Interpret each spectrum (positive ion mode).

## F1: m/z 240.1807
89.0598, 88 "C4H9O2+"; 117.0910, 100 "C6H13O2+"; 133.0860, 43; 134.0600, 3; 135.1015, 3; 140.0818, 6; 161.1172, 8 "C8H17O3+"; 177.1121, 8 "C8H17O4+"; 179.1279, 5 "C8H19O4+"; 180.0654, 2; 208.0606, 18; 222.0769, 3; 223.1541, 82 "C10H23O5+"
Tentatively 3,6,9,12-Tetraoxatetradecan-1-ol, CCOCCOCCOCCOCCO (C10H22O5, [M+NH4]+). Likely class: Organooxygen compounds. (p = 0.69). Retention time: 211 s.
Candidates for C10H22O5 [M+NH4]+, with the chance of each: 3,6,9,12-Tetraoxatetradecan-1-ol, CCOCCOCCOCCOCCO (69%); not listed (31%)

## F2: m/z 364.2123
84.0446, 2 "C4H6NO+"; 84.0807, 1 "C5H10N+"; 86.0966, 2 "C5H12N+"; 97.0650, 1 "C6H9O+"; 98.0600, 1 "C5H8NO+"; 101.0596, 1 "C5H9O2+"; 110.0600, 1 "C6H8NO+"; 111.0442, 2 "C6H7O2+"; 119.9933, 2 "C2H2NO5+"; 124.0759, 1 "C7H10NO+"; 124.1121, 2 "C8H14N+"; 126.0550, 5 "C6H8NO2+"; 138.0550, 4 "C7H8NO2+"; 168.0655, 3 "C8H10NO3+"; 221.0561, 1; 274.1447, 2 "C16H20NO3+"; 300.1244, 1; 311.1127, 1; 318.1369, 1; 318.1738, 2; 332.1185, 1; 332.1565, 1; 332.1859, 22 "C19H26NO4+"; 346.1289, 3; 346.1685, 2; 347.1223, 2; 347.1615, 2; 364.2119, 100 "C20H30NO5+ precursor"
Ion C20H30NO5+, likely [M+H]+ of C20H29NO5; structure open. This scan alone may not settle the call. (p = 0.79). Retention time: 208 s.

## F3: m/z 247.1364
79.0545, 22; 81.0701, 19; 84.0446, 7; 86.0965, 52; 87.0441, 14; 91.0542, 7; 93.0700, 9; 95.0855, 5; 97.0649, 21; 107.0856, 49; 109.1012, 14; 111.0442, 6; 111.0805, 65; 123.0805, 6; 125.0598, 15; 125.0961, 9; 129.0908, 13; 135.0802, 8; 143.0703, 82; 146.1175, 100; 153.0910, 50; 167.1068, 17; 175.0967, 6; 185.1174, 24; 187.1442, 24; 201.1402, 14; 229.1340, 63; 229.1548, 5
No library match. No formula scored well. Low-mass fragments fit 143.0703 C7H11O3+, 129.0908 C7H13O2+, 125.0961 C8H13O+, 111.0805 C7H11O+, 109.1012 C8H13+, 97.0649 C6H9O+, 95.0855 C7H11+, 87.0441 C4H7O2+, 81.0701 C6H9+. Retention time: 213 s.

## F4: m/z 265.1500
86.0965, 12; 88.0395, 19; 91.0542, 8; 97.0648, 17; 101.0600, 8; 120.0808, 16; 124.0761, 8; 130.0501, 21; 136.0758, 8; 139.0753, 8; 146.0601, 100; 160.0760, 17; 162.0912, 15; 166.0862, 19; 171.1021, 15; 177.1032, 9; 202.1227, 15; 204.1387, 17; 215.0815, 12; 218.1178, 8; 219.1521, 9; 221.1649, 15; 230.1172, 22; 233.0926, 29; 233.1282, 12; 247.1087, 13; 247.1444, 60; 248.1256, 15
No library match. No formula scored well. Low-mass fragments fit 130.0501 C5H8NO3+, 120.0808 C8H10N+, 88.0395 C3H6NO2+, 86.0965 C5H12N+. Retention time: 202 s.

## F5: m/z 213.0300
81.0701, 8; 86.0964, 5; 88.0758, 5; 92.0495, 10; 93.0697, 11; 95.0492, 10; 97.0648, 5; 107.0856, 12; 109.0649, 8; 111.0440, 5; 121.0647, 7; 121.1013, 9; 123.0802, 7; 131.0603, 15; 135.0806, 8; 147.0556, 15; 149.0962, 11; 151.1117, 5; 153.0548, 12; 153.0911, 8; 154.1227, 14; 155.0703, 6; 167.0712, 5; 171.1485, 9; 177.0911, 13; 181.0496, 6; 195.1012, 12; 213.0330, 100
Ion C8H9N2O3S+, likely [M+H]+ of C8H8N2O3S; structure open. Retention time: 210 s.

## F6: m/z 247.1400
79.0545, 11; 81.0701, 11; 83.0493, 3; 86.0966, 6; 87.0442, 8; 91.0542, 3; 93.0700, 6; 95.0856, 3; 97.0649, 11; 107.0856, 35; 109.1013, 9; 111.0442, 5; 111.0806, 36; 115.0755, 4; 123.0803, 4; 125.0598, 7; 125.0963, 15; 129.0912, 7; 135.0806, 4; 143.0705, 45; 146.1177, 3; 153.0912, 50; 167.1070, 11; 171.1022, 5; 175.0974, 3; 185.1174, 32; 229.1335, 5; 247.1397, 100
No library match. Candidate ion formulas, none certain: C9H19N4O4+, score 0.26. Low-mass fragments fit 153.0912 C9H13O2+, 146.1177 C7H16NO2+, 135.0806 C9H11O+, 129.0912 C7H13O2+, 125.0963 C8H13O+, 125.0598 C7H9O2+, 123.0803 C8H11O+, 115.0755 C6H11O2+, 111.0806 C7H11O+, 111.0442 C6H7O2+, 109.1013 C8H13+, 107.0856 C8H11+, 97.0649 C6H9O+, 95.0856 C7H11+, 93.0700 C7H9+, 91.0542 C7H7+, 87.0442 C4H7O2+, 86.0966 C5H12N+, 83.0493 C5H7O+, 81.0701 C6H9+, 79.0545 C6H7+. Retention time: 207 s.

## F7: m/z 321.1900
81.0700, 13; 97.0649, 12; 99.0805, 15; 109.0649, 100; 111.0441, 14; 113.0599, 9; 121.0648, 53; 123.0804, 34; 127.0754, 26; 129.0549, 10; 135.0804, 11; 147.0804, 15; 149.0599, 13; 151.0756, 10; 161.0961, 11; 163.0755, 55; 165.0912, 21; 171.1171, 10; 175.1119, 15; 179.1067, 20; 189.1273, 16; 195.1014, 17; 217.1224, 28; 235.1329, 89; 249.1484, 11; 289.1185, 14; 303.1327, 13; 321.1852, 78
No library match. Candidate ion formulas, none certain: C15H29O7+, score 0.25. Low-mass fragments fit 171.1171 C13H15+, 165.0912 C10H13O2+, 151.0756 C9H11O2+, 135.0804 C9H11O+, 129.0549 C6H9O3+, 127.0754 C7H11O2+, 123.0804 C8H11O+, 121.0648 C8H9O+, 113.0599 C6H9O2+, 111.0441 C6H7O2+, 109.0649 C7H9O+, 99.0805 C6H11O+, 97.0649 C6H9O+, 81.0700 C6H9+. Retention time: 208 s.

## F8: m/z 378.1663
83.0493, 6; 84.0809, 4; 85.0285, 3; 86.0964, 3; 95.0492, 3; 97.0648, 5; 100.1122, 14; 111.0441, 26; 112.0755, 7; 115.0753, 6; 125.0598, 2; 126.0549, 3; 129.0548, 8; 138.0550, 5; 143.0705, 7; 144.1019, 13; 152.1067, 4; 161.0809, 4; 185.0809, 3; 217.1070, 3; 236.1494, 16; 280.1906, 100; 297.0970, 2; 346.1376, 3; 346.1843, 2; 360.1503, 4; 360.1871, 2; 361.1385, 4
Tentative composition C18H24N3O6+. This ion alone may not settle the call. Retention time: 205 s.

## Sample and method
Source given for the study: environmental samples
Mass spectrometer: Q Exactive
Extract: solid-phase extraction (PPL)
Material: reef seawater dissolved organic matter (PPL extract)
Setting: coral reef, Moorea
Title: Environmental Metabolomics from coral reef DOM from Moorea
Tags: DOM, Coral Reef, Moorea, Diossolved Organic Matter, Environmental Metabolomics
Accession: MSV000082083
